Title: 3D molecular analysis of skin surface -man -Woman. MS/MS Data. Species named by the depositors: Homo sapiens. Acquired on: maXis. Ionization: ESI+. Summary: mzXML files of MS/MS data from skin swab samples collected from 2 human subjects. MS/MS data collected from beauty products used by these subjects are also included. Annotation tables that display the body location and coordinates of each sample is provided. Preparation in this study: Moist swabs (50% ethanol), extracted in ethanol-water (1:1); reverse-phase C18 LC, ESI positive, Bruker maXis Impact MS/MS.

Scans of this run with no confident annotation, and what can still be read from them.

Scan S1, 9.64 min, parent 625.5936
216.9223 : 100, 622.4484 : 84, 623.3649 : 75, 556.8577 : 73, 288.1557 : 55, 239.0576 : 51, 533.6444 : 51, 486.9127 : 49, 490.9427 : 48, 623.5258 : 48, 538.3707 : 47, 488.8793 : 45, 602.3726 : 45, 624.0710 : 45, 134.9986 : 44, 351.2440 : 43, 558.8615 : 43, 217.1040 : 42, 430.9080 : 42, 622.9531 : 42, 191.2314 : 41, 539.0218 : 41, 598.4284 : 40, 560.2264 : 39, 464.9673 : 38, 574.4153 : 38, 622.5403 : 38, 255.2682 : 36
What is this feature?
Best ion formula, uncertain: C43H77O2+.

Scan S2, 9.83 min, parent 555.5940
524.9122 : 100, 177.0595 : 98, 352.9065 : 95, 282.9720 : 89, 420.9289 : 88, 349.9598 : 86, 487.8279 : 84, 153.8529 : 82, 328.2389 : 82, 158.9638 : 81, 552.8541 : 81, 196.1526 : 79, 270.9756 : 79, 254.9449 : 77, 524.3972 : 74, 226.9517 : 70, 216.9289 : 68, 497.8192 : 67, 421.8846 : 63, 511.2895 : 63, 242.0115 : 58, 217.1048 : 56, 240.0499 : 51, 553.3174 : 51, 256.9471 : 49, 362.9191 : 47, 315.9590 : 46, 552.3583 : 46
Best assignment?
Likely inorganic or metal-containing ion.

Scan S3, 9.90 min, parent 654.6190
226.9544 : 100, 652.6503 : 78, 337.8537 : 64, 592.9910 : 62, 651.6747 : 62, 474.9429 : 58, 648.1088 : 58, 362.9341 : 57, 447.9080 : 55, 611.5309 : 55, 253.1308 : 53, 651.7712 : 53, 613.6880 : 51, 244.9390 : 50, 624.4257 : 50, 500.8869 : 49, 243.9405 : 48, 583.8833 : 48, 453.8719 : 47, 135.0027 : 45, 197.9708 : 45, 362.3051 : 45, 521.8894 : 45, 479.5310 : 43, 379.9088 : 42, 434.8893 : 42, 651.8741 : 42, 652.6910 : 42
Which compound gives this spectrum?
Likely inorganic or metal-containing ion.

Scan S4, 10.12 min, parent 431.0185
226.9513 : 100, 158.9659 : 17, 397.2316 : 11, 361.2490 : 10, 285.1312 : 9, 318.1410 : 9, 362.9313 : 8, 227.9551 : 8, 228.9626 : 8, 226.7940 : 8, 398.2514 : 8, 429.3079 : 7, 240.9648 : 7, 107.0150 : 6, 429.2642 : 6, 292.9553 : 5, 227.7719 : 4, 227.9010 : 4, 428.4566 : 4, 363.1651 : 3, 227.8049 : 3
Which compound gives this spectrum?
Likely inorganic or metal-containing ion.
